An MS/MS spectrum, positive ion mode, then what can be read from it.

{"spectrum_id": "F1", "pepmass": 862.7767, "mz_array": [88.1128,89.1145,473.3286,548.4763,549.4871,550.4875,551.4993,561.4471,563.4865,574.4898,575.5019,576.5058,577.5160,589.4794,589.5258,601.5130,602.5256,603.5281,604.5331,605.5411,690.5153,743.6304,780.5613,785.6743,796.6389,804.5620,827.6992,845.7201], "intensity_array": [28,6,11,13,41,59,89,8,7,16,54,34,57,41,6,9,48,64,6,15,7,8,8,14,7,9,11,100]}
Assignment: Ion formula probably C54H102NO6+. What was isolated is the M+2 isotope of that ion. Observed at 577 s.

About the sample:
Run type: pooled QC
Method: QTOF positive mode
Study: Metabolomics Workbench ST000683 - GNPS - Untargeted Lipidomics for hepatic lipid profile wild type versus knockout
